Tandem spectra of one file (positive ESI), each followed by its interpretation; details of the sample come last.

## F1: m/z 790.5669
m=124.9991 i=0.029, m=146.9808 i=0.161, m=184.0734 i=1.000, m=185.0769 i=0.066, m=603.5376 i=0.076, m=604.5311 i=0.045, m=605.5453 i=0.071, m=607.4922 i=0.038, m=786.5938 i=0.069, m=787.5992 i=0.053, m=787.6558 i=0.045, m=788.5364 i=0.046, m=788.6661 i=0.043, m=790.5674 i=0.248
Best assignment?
Ion formula probably C44H82NNaO7P+. Likely class: Glycerophospholipids. This ion alone may not settle the call. Confidence 0.89. Elutes at 11.0 min.

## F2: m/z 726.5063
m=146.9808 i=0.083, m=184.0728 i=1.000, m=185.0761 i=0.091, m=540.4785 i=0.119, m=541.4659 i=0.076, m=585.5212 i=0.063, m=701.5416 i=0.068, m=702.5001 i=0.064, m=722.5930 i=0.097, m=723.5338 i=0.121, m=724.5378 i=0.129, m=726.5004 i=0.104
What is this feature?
Ion C40H73NO8P+, likely [M+H]+ of C40H72NO8P; structure open. Likely class: Glycerophospholipids. Confidence 0.81. Elutes at 11.6 min.
Peak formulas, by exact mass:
540.4785 C36H62NO2+
726.5004 C40H73NO8P+ (precursor)

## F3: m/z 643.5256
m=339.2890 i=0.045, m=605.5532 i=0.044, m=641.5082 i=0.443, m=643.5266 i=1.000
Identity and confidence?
Composition C39H72NaO5+; not identified further. This ion alone may not settle the call. Elutes at 13.5 min.

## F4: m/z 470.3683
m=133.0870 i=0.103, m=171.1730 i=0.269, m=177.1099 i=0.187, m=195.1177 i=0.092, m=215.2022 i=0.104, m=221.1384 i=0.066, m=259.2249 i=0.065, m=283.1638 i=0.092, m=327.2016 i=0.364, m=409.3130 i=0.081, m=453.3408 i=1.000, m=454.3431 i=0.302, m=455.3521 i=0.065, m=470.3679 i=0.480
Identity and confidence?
[M+NH4]+ of C23H48O8; best candidate, uncertain: CCCCCCCCCOCCOCCOCCOCCOCCOCCOCCO. Confidence 0.51. Elutes at 7.5 min.
Chance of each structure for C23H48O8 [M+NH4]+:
CCCCCCCCCOCCOCCOCCOCCOCCOCCOCCO, p=51%
other, p=49%
Peak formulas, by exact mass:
133.0870 C6H13O3+
195.1177 C15H15+
215.2022 C13H27O2+
221.1384 C10H21O5+
327.2016 C14H31O8+
453.3408 C23H49O8+
470.3679 C23H52NO8+ (precursor)

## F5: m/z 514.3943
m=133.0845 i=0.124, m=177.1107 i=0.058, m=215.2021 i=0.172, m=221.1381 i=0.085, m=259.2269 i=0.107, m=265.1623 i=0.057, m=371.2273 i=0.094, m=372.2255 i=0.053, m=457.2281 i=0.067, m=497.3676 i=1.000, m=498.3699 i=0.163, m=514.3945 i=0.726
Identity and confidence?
[M+NH4]+ of C25H52O9; best candidate, uncertain: CCCCCCCCCOCCOCCOCCOCCOCCOCCOCCOCCO. Confidence 0.51. Elutes at 7.5 min.
Chance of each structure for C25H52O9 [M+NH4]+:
CCCCCCCCCOCCOCCOCCOCCOCCOCCOCCOCCO, p=51%
other, p=49%
Peak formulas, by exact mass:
215.2021 C13H27O2+
221.1381 C10H21O5+
259.2269 C15H31O3+
371.2273 C16H35O9+
372.2255 C15H34NO9+
497.3676 C25H53O9+
514.3945 C25H56NO9+ (precursor)

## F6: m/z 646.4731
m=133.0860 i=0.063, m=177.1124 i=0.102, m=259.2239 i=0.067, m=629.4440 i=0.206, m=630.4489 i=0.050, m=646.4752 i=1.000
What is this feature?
Ion formula probably C31H68NO12+. Confidence 0.53. Elutes at 7.4 min.
Chance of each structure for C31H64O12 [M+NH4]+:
CCCCCCCCCOCCOCCOCCOCCOCCOCCOCCOCCOCCOCCOCCO, p=33%
other, p=67%
Peak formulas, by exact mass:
133.0860 C6H13O3+
177.1124 C8H17O4+
629.4440 C31H65O12+
646.4752 C31H68NO12+ (precursor)

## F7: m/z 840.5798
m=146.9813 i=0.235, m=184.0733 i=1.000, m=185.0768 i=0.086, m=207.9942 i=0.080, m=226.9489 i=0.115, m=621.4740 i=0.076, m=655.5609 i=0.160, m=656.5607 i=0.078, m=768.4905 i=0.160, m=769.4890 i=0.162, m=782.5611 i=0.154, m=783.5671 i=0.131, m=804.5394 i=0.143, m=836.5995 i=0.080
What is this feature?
Ion formula probably C46H83NO10P+. Confidence 0.59. Elutes at 14.2 min.
Peak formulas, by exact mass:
621.4740 C37H65O7+
656.5607 C42H74NO4+
768.4905 C42H73O10P+•
769.4890 C41H72NO10P+•

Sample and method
Organism: Homo sapiens
Acquired on: maXis
Study design: Explanted lungs from three cystic fibrosis patients were sectioned and the tissue pieces extracted for untargeted LC-MS/MS metabolomics. The aim was to map the chemical environments, including drugs and microbial metabolites, within and between lungs.
Sample: extract: ethyl acetate:methanol:water 2:2:1; material: lung tissue; clinical group: cystic fibrosis
Dataset: Cystic Fibrosis Human lung tissue
